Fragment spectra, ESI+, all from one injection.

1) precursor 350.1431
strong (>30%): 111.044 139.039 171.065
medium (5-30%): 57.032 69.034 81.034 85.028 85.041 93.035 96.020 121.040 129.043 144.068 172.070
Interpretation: Likely formula C14H20O9 ([M+NH4]+, ion C14H24NO9+). tR 199 s.
Ranked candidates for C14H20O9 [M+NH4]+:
Koaburaside, COc1cc(OC2OC(CO)C(O)C(O)C2O)cc(OC)c1O (0.20)
COc1ccc(O)c(OC2OC(CO)C(O)C(O)C2O)c1OC (0.07)
COc1cc(OC2OC(CO)C(O)C(O)C2O)cc(O)c1OC (0.05)
Leonuriside A, COc1cc(O)cc(OC)c1OC1OC(CO)C(O)C(O)C1O (0.04)
other (0.64)
Annotated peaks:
69.034: C4H5O+
81.034: C5H5O+
85.028: C4H5O2+
96.020: C5H4O2+•
111.044: C6H7O2+
139.039: C7H7O3+
171.065: C8H11O4+ loss of C6H13NO5

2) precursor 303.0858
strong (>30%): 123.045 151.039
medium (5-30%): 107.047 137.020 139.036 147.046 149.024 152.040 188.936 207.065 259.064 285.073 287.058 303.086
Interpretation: Ion formula C16H15O6+; adduct and structure open. tR 286 s.

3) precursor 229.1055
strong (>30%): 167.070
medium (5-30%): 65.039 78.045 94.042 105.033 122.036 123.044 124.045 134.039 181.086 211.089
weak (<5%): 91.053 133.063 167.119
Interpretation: Likely formula C11H16O5 ([M+H]+, ion C11H17O5+). tR 256 s.
Ranked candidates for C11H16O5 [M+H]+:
chlamydospordiol, COc1cc(=O)oc(C(C)C(C)O)c1CO (0.31)
3-(4-hydroxy-3,5-dimethoxyphenyl)propane-1,2-diol, COc1cc(CC(O)CO)cc(OC)c1O (0.19)
other (0.50)
Annotated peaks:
65.039: C5H5+ loss of C6H12O5
91.053: C7H7+ loss of C4H10O5
105.033: C7H5O+ loss of C4H12O4
123.044: C7H7O2+ loss of C4H10O3
167.070: C9H11O3+ loss of C2H6O2
181.086: C10H13O3+ loss of CH4O2

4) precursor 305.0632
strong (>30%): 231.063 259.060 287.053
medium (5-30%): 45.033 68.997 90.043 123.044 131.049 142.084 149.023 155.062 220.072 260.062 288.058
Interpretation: Best ion formula, uncertain: C15H13O7+. tR 283 s.
Ranked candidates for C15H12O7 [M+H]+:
Taxifolin, O=C1c2c(O)cc(O)cc2OC(c2ccc(O)c(O)c2)C1O (0.10)
Dihydrorobinetin, O=C1c2ccc(O)cc2OC(c2cc(O)c(O)c(O)c2)C1O (0.04)
other (0.86)
Annotated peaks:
45.033: C2H5O+
68.997: C3HO2+
123.044: C7H7O2+ loss of C8H6O5
131.049: C9H7O+ loss of C6H6O6
149.023: C8H5O3+ loss of C7H8O4
220.072: C12H12O4+•
259.060: C14H11O5+ loss of CH2O2
287.053: C15H11O6+ loss of H2O

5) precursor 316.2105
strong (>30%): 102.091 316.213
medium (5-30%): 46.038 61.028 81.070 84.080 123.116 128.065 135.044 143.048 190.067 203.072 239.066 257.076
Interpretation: Likely formula C16H29NO5 ([M+H]+, ion C16H30NO5+). tR 265 s.
Ranked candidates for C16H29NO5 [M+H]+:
COC(=O)CCC(=O)OCCN1C(C)(C)CC(O)CC1(C)C (0.10)
other (0.90)
Annotated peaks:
61.028: C2H5O2+
81.070: C6H9+
84.080: C5H10N+
102.091: C5H12NO+
123.116: C9H15+ loss of C7H15NO5
135.044: C8H7O2+ loss of C8H23NO3
143.048: C10H7O+ loss of C6H23NO4
316.213: precursor

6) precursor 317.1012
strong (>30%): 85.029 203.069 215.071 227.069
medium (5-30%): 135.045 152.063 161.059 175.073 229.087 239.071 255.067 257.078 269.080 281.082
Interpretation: Ion formula C17H17O6+; adduct and structure open. This scan alone may not settle the call. tR 261 s.

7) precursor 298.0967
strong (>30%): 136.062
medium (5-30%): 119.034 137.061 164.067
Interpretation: [M+H]+ of C11H15N5O3S, probably 5'-methylthioadenosine, CSCC1OC(n2cnc3c(N)ncnc32)C(O)C1O. tR 224 s.
Ranked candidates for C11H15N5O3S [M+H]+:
5'-methylthioadenosine, CSCC1OC(n2cnc3c(N)ncnc32)C(O)C1O (0.73)
other (0.27)
Annotated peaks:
119.034: C5H3N4+ loss of C6H13NO3S
136.062: C5H6N5+ protonated adenine

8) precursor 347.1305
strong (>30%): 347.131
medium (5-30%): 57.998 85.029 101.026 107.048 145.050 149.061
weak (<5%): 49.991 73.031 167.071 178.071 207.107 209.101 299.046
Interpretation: Best ion formula, uncertain: C15H23O9+. This scan alone may not settle the call. tR 271 s.

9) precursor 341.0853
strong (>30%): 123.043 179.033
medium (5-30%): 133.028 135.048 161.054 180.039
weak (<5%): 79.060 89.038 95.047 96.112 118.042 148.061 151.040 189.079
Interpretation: Ion formula C15H17O9+; adduct and structure open. This scan alone may not settle the call. tR 257 s.
Ranked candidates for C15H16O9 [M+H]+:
Esculin, O=c1ccc2cc(OC3OC(CO)C(O)C(O)C3O)c(O)cc2o1 (0.14)
O=c1ccc2c(O)cc(OC3OC(CO)C(O)C(O)C3O)cc2o1 (0.08)
Daphnin, O=c1ccc2ccc(OC3OC(CO)C(O)C(O)C3O)c(O)c2o1 (0.07)
other (0.71)
Annotated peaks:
123.043: C7H7O2+
133.028: C8H5O2+
179.033: C9H7O4+ loss of C6H10O5

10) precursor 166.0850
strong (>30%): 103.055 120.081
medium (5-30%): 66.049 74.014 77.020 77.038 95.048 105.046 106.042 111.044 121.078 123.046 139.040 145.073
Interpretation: Likely formula C9H11NO2 ([M+H]+, ion C9H12NO2+). tR 167 s.
Ranked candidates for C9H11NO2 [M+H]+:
Phenylalanine, NC(Cc1ccccc1)C(=O)O (0.10)
other (0.90)
Annotated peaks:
77.038: C6H5+ loss of C3H7NO2
95.048: C6H7O+ loss of C3H5NO
103.055: C8H7+ loss of CH5NO2
106.042: C7H6O+•
111.044: C6H7O2+ loss of C3H5N
120.081: C8H10N+ loss of CH2O2

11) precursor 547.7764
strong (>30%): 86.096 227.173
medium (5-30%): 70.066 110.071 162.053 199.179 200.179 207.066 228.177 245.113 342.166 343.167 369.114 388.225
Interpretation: By mass alone: 110.071 C5H8N3+, 86.096 C5H12N+, 70.066 C4H8N+. Often a marker: 110.071 (histidine immonium), 86.096 (leucine or isoleucine immonium); isomers are possible. No confident formula. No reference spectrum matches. tR 274 s.

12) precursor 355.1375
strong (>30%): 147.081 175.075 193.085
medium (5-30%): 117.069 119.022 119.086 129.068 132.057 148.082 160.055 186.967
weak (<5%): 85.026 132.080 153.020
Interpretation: Likely formula C17H22O8 ([M+H]+, ion C17H23O8+). tR 251 s.
Ranked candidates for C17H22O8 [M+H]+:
CC1CC(=O)c2c(O)cccc2C1OC1OC(CO)C(O)C(O)C1O (0.10)
Cc1ccc(OC2OC(CO)C(O)C(O)C2O)c2c1CC(C)OC2=O (in silico) (0.03)
other (0.87)
Annotated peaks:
117.069: C9H9+
119.086: C9H11+
147.081: C10H11O+
175.075: C11H11O2+ loss of C6H12O6
193.085: C11H13O3+ loss of C6H10O5

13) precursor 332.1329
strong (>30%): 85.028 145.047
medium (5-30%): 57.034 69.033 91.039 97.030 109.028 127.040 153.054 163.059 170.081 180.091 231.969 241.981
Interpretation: Best ion formula, uncertain: C14H22NO8+. This scan alone may not settle the call. tR 217 s.
Annotated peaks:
57.034: C3H5O+
69.033: C4H5O+
85.028: C4H5O2+
91.039: C3H7O3+
109.028: C6H5O2+
153.054: C8H9O3+ loss of C6H13NO5
163.059: C6H11O5+ loss of C8H11NO3
170.081: C8H12NO3+ loss of C6H10O5

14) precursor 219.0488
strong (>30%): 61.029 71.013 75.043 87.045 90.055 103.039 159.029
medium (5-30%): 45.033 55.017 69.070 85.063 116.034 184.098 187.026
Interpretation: Likely formula C8H10O7 ([M+H]+, ion C8H11O7+). This scan alone may not settle the call. tR 201 s.
Annotated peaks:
45.033: C2H5O+ loss of C6H6O6
55.017: C3H3O+ loss of C5H8O6
61.029: C2H5O2+ loss of C6H6O5
69.070: C5H9+ loss of C3H2O7
71.013: C3H3O2+ loss of C5H8O5
75.043: C3H7O2+ loss of C5H4O5
87.045: C4H7O2+ loss of C4H4O5
103.039: C4H7O3+ loss of C4H4O4
159.029: C6H7O5+ loss of C2H4O2

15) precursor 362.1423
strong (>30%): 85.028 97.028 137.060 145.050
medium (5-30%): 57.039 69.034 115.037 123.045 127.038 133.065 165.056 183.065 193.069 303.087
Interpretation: Best ion formula, uncertain: C15H24NO9+. This scan alone may not settle the call. tR 224 s.
Annotated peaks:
69.034: C4H5O+
85.028: C4H5O2+
97.028: C5H5O2+
123.045: C7H7O2+
133.065: C9H9O+
137.060: C8H9O2+
145.050: C6H9O4+
165.056: C12H7N+•
183.065: C9H11O4+ loss of C6H13NO5

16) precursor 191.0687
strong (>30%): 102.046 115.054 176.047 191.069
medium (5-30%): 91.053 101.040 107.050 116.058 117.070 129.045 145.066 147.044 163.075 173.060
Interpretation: Ion formula C11H11O3+; adduct and structure open. This scan alone may not settle the call. tR 258 s.
Annotated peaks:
102.046: C8H6+•
107.050: C7H7O+ loss of C4H4O2
115.054: C9H7+ loss of C2H4O3
117.070: C9H9+ loss of C2H2O3
147.044: C9H7O2+ loss of C2H4O
163.075: C10H11O2+ loss of CO
173.060: C11H9O2+ loss of H2O
191.069: precursor

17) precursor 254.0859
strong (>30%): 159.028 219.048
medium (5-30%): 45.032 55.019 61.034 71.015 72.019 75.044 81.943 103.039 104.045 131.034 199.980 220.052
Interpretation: Best ion formula, uncertain: C8H16NO8+. This scan alone may not settle the call. tR 205 s.
Annotated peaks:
45.032: C2H5O+
75.044: C3H7O2+ loss of C5H9NO6
103.039: C4H7O3+ loss of C4H9NO5
131.034: C5H7O4+ loss of C3H9NO4
159.028: C6H7O5+ loss of C2H9NO3
219.048: C8H11O7+ loss of H2O + NH3

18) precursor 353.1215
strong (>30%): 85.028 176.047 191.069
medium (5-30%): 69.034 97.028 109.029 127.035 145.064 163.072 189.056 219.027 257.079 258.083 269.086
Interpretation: Likely formula C17H20O8 ([M+H]+, ion C17H21O8+). tR 262 s.
Ranked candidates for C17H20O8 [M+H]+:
Cc1cc(OC2OC(CO)C(O)C(O)C2O)c2c(O)cccc2c1O (0.04)
Cc1c(OC2OC(CO)C(O)C(O)C2O)cc2c(O)cccc2c1O (0.03)
C=C1C=Cc2cc(OC)c(OC3OC(CO)C(O)C(O)C3O)cc2O1 (0.03)
other (0.90)
Annotated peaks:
69.034: C4H5O+
85.028: C4H5O2+
97.028: C5H5O2+
109.029: C6H5O2+
145.064: C10H9O+
176.047: C10H8O3+•
191.069: C11H11O3+ loss of C6H10O5
257.079: C15H13O4+ loss of C2H8O4

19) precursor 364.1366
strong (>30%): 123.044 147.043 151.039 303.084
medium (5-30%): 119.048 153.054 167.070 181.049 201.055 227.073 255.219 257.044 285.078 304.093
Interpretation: Best ion formula, uncertain: C18H22NO7+. tR 248 s.
Annotated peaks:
119.048: C8H7O+
123.044: C7H7O2+
147.043: C9H7O2+
151.039: C8H7O3+
153.054: C8H9O3+
167.070: C9H11O3+ loss of C9H11NO4
181.049: C9H9O4+ loss of C9H13NO3
227.073: C17H9N+•
303.084: C16H15O6+ loss of C2H7NO
304.093: C16H16O6+•

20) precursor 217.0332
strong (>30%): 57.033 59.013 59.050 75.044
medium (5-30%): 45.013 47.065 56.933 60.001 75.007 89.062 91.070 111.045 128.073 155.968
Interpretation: Best ion formula, uncertain: C8H9O7+. This ion alone may not settle the call. tR 168 s.

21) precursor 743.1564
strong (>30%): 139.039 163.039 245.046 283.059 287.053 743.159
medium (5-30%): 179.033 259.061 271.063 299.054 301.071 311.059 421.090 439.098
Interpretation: Best ion formula, uncertain: C35H35O16S+. This scan alone may not settle the call. tR 254 s.
Annotated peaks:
139.039: C7H7O3+
163.039: C9H7O3+
179.033: C9H7O4+
271.063: C12H15O5S+
283.059: C16H11O5+
299.054: C16H11O6+
301.071: C16H13O6+
439.098: C27H19O4S+
743.159: precursor

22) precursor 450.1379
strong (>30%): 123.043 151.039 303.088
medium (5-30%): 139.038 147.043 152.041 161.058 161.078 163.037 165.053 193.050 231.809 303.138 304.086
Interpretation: Best ion formula, uncertain: C21H24NO10+. tR 286 s.
Ranked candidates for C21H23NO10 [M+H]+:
O=C(O)CCC(NCc1c(O)cc(O)c2c1OC(c1ccc(O)c(O)c1)C(O)C2)C(=O)O (in silico) (0.14)
other (0.86)
Annotated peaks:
123.043: C7H7O2+
139.038: C7H7O3+
147.043: C9H7O2+
151.039: C8H7O3+
193.050: C10H9O4+
303.088: C19H13NO3+•

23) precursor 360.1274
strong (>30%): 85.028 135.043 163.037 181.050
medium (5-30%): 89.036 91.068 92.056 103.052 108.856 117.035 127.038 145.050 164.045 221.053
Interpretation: Ion formula C15H22NO9+; adduct and structure open. This scan alone may not settle the call. tR 287 s.

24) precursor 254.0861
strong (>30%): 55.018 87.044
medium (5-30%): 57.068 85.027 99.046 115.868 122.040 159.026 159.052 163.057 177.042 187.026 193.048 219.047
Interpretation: By mass alone: 87.044 C4H7O2+, 55.018 C3H3O+. Formula candidates: C8H16NO8+ (32% of fragment height). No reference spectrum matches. tR 237 s.

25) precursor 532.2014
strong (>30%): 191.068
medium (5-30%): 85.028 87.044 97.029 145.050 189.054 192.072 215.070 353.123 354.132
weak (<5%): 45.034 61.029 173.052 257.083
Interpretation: By mass alone: 87.044 C4H7O2+, 85.028 C4H5O2+. No confident formula. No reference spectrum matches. tR 259 s.

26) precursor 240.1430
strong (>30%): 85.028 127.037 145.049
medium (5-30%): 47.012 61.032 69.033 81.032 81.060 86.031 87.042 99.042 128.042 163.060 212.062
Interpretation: Best ion formula, uncertain: C9H22NO6+. This scan alone may not settle the call. tR 177 s.
Ranked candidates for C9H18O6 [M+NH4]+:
2-(hydroxymethyl)-6-propan-2-yloxyoxane-3,4,5-triol, CC(C)OC1OC(CO)C(O)C(O)C1O (0.23)
2-(hydroxymethyl)-6-propoxyoxane-3,4,5-triol, CCCOC1OC(CO)C(O)C(O)C1O (0.07)
6-(hydroxymethyl)-3-propoxyoxane-2,4,5-triol, CCCOC1C(O)OC(CO)C(O)C1O (0.03)
other (0.67)
Annotated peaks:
47.012: CH3O2+ loss of C8H19NO4
69.033: C4H5O+ loss of C5H17NO5
85.028: C4H5O2+ loss of C5H17NO4
145.049: C6H9O4+ loss of C3H13NO2
163.060: C6H11O5+ loss of C3H11NO

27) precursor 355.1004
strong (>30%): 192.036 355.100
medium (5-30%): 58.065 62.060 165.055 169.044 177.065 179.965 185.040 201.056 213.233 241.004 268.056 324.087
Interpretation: Best ion formula, uncertain: C14H20NaO9+. This scan alone may not settle the call. tR 198 s.

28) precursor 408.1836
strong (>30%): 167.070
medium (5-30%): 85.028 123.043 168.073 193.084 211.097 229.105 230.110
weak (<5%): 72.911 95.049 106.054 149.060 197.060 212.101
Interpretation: Likely formula C17H26O10 ([M+NH4]+, ion C17H30NO10+). This scan alone may not settle the call. tR 257 s.
Ranked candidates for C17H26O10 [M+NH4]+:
Todatriol glucoside, COc1cc(CC(O)COC2OC(CO)C(O)C(O)C2O)cc(O)c1OC (0.17)
COc1cc(CC(O)CO)cc(OC)c1OC1OC(CO)C(O)C(O)C1O (0.13)
other (0.70)
Annotated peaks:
85.028: C4H5O2+
95.049: C6H7O+
123.043: C7H7O2+
167.070: C9H11O3+
211.097: C11H15O4+ loss of C6H15NO6

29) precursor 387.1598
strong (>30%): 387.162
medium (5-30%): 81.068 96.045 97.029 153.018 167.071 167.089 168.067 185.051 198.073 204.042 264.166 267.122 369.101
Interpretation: Ion formula C16H28NaO9+; adduct and structure open. This ion alone may not settle the call. tR 262 s.

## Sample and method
Species: Nepenthes x ventrata
Acquired on: Bruker Daltonics maXis series
Time: 72 h
Extract: polar (methanol buffer)
Method: concentrated injection, positive mode
Material: leaf blade
Treatment: untreated (no prey)
Study: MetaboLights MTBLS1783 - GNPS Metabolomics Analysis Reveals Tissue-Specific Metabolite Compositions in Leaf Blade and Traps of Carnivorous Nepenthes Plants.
